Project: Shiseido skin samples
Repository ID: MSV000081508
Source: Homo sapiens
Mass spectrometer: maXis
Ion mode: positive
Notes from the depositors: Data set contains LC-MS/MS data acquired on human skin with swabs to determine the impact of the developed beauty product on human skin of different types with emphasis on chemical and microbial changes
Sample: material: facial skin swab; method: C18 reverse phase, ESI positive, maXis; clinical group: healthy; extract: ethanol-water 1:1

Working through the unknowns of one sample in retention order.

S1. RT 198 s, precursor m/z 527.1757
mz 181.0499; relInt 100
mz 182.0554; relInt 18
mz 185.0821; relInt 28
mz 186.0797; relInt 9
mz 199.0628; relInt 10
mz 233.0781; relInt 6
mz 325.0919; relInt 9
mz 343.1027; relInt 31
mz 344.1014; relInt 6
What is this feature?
Assigned ions: 343.1027 C15H19O9+, 325.0919 C15H17O8+, 185.0821 C9H13O4+, 181.0499 C9H9O4+. Tentatively COc1cc(C(=O)OCC2OC(Oc3cc(OC)c(OC)c(OC)c3)C(O)C(O)C2O)cc(OC)c1O or a related isomer (C24H30O13, [M+H]+). Class: Tannins. Estimated probability 0.52.
Chance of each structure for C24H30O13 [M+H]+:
- COc1cc(C(=O)OCC2OC(Oc3cc(OC)c(OC)c(OC)c3)C(O)C(O)C2O)cc(OC)c1O: 0.12
- COc1cc(OC)c(OC2OC(COC(=O)c3cc(OC)c(O)c(OC)c3)C(O)C(O)C2O)c(OC)c1 (in silico): 0.04
- something else: 0.84

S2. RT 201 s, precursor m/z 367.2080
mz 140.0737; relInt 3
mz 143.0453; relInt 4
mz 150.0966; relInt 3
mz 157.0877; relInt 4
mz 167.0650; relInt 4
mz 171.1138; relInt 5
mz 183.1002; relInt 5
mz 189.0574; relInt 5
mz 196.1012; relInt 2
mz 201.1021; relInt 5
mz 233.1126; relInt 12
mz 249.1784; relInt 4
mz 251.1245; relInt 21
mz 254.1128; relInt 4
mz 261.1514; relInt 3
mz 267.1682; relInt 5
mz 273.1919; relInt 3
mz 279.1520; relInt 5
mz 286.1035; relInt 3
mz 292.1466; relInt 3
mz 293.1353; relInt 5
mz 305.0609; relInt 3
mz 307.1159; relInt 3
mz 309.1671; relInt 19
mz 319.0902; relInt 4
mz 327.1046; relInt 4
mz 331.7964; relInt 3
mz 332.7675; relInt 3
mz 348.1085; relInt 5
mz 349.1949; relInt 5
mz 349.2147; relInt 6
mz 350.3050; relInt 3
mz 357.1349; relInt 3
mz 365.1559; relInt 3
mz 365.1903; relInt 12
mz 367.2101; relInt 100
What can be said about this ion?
Neutral losses: H2O to 349.1949. Tentative composition C18H32NaO6+. Another ion of the same compound would help confirm this.

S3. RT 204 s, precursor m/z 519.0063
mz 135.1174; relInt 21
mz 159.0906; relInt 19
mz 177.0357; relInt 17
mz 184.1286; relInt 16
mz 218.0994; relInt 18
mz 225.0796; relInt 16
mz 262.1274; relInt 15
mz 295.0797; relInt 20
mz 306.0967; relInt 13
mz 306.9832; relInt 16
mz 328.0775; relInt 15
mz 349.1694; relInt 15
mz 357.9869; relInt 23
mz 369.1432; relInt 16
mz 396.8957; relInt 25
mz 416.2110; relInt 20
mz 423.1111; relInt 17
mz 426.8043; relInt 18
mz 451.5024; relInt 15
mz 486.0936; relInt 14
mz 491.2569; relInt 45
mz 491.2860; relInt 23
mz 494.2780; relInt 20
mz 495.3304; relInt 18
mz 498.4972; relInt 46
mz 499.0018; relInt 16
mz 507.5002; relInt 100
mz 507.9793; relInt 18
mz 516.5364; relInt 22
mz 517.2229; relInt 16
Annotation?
Neutral losses: HF to 499.0018. By mass alone: 135.1174 C10H15+. Formula: undetermined. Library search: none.

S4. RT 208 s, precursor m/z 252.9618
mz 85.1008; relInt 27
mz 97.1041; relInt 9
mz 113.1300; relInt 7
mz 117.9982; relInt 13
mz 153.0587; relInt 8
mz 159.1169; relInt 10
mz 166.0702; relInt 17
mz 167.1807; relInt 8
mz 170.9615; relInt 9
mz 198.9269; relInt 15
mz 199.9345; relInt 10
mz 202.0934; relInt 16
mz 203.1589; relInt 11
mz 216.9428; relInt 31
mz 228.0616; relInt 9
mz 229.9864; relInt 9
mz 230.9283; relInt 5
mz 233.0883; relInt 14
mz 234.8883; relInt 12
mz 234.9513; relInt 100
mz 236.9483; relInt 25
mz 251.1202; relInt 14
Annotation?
Likely inorganic or metal-containing ion. This scan alone may not settle the call. Estimated probability 0.77.

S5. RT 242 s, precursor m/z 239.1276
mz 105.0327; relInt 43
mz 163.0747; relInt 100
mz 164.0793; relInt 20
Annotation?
C13H19O4+; most likely C13H18O4 as [M+H]+. No structure assigned. Class: Benzene and substituted derivatives. This scan alone may not settle the call. Estimated probability 0.93.
Chance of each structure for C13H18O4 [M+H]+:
- 1-(2-hydroxypropoxy)propan-2-yl benzoate, CC(O)COCC(C)OC(=O)c1ccccc1: 0.17
- 1-(1-hydroxypropan-2-yloxy)propan-2-yl benzoate, CC(CO)OCC(C)OC(=O)c1ccccc1: 0.08
- 2-(2-hydroxypropoxy)propyl benzoate, CC(O)COC(C)COC(=O)c1ccccc1: 0.08
- 3-(3-hydroxypropoxy)propyl benzoate, O=C(OCCCOCCCO)c1ccccc1: 0.05
- 2-(1-hydroxypropan-2-yloxy)propyl benzoate, CC(CO)OC(C)COC(=O)c1ccccc1: 0.04
- something else: 0.58

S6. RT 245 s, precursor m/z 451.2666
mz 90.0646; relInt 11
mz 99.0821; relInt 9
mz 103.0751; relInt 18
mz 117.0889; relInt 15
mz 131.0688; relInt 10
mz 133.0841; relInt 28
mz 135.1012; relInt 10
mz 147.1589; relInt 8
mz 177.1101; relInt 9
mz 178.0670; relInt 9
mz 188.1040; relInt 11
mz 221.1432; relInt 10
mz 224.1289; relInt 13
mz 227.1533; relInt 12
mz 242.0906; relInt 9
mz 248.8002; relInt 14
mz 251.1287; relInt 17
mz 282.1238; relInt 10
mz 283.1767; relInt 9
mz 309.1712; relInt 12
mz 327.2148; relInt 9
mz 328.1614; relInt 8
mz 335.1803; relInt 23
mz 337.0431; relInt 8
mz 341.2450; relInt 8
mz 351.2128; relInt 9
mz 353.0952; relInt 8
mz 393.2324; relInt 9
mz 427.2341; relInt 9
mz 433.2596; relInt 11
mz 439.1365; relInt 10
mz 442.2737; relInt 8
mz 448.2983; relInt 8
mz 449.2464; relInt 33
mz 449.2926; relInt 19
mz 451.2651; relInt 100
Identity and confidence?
Neutral losses: H2O to 433.2596. By mass alone: 147.1589 C6H19N4+, 135.1012 C6H15O3+, 99.0821 C6H11O+. Formula candidates: C21H35N6O5+ 0.09. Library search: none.

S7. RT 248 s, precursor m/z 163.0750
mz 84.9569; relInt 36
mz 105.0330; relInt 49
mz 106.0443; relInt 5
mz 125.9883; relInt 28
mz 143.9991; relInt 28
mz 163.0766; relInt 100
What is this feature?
The ion is C10H11O2+. May be an in-source fragment.

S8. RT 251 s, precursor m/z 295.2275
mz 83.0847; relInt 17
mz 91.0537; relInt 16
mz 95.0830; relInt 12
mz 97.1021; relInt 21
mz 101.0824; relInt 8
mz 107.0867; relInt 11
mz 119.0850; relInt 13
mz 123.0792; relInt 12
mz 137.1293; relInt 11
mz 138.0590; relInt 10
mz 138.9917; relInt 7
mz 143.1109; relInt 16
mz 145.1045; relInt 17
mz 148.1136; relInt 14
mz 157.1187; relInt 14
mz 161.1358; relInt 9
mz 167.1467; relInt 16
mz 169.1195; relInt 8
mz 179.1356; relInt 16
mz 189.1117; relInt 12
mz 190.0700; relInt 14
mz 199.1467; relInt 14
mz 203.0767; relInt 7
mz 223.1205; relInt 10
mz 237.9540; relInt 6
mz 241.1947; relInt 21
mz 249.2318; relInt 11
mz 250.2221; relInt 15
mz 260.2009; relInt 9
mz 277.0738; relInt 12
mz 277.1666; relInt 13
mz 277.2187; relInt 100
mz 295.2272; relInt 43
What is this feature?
Neutral losses: H2O to 277.2187, 3 H2O to 241.1947. Fragments: 277.2187 C18H29O2+, 241.1947 C18H25+, 199.1467 C15H19+, 97.1021 C7H13+, 91.0537 C7H7+, 83.0847 C6H11+. The ion is C18H31O3+. Estimated probability 0.98.

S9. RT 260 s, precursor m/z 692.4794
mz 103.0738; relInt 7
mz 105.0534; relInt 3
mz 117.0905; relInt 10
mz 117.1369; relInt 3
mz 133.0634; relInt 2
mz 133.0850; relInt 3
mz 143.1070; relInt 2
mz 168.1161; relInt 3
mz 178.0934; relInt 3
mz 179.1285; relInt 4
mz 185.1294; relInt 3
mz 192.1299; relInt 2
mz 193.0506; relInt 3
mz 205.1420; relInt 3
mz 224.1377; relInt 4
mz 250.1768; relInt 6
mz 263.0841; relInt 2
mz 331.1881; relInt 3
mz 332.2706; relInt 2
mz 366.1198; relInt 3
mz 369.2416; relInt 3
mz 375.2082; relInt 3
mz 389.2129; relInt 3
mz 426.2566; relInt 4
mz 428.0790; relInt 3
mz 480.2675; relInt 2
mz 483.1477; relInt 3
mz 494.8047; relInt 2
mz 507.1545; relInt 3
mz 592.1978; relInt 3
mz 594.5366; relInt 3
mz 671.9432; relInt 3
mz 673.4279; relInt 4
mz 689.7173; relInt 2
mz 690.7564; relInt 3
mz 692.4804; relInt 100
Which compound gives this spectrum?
By mass alone: 117.1369 C6H17N2+, 105.0534 C4H9O3+. Formula: undetermined. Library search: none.

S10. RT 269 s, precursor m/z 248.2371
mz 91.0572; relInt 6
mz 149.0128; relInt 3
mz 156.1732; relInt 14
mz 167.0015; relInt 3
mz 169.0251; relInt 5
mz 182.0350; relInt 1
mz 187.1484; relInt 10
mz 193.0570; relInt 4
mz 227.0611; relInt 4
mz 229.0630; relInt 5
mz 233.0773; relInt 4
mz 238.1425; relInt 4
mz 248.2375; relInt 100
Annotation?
Tentative composition C17H30N+.

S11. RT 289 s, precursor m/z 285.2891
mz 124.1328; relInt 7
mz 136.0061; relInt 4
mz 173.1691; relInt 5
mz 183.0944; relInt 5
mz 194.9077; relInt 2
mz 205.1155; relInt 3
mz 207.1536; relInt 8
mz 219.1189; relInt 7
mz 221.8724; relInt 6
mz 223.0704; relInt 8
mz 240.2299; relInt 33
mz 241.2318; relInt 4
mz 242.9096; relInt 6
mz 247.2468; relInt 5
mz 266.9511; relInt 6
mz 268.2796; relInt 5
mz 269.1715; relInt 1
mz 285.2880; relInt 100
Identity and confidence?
Neutral losses: C2H7N to 240.2299. Tentative composition C17H37N2O+. This scan alone may not settle the call.

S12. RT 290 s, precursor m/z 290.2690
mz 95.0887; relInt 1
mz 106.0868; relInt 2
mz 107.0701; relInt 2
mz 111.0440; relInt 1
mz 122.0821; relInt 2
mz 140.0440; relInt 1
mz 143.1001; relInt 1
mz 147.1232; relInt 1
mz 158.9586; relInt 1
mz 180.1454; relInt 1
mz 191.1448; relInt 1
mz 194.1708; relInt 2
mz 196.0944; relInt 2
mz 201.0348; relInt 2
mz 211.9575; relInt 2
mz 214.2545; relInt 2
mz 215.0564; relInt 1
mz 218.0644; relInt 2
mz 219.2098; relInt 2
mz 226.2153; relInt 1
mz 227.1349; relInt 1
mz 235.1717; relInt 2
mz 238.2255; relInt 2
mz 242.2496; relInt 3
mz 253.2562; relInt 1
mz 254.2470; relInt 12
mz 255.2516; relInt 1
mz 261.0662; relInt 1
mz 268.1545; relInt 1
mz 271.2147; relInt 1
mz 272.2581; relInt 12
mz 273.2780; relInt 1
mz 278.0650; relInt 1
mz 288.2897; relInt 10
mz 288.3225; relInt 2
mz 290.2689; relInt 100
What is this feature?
Neutral losses: H2O to 272.2581, 2 H2O to 254.2470. Assigned ions: 272.2581 C16H34NO2+, 254.2470 C16H32NO+, 242.2496 C15H32NO+. Tentative composition C16H36NO3+. Estimated probability 0.73.

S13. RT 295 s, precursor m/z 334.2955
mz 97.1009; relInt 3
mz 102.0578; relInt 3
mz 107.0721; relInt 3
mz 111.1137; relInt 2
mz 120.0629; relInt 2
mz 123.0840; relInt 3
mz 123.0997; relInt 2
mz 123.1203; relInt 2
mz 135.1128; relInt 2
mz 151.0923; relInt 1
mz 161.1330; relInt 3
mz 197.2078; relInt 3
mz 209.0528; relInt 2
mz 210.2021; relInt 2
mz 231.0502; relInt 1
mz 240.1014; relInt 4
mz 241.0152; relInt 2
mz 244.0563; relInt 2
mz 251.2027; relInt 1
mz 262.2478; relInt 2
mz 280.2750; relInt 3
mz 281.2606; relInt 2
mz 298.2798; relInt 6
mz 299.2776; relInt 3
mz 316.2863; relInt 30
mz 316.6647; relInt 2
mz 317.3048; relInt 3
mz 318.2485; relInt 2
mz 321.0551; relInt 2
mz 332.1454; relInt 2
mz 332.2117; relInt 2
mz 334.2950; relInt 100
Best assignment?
Neutral losses: H2O to 316.2863. Tentative composition C18H40NO4+. Estimated probability 0.57.

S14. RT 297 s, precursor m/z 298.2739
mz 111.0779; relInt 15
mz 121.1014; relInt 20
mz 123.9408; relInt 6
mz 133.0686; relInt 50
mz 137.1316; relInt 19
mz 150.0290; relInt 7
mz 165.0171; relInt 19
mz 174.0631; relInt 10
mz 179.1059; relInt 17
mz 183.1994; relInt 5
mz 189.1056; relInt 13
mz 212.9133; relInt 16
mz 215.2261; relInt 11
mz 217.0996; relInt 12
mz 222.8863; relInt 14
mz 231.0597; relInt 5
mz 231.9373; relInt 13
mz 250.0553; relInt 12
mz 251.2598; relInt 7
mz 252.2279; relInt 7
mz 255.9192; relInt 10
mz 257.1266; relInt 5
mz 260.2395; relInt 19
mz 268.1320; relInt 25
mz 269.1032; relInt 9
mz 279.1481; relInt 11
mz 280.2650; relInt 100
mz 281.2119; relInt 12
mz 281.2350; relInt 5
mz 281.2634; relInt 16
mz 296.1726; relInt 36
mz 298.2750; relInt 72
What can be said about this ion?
Neutral losses: H2O to 280.2650. The ion is C18H36NO2+.

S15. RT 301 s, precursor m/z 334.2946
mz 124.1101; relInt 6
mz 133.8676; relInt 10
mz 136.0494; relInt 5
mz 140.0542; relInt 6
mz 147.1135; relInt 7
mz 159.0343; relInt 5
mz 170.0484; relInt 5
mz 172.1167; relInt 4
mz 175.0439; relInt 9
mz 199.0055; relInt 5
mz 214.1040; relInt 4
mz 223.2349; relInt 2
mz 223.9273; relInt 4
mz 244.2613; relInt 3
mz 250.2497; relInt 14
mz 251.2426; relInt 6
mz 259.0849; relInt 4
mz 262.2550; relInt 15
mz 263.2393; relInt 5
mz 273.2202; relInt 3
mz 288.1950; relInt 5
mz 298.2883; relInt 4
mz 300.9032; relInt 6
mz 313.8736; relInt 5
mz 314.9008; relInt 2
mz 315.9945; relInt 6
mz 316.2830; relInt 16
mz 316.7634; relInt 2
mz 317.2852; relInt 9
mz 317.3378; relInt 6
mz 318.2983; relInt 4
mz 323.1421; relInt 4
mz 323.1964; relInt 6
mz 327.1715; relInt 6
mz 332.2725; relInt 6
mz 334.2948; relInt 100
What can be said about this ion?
Neutral losses: H2O to 316.2830. Tentative composition C18H40NO4+. This scan alone may not settle the call.
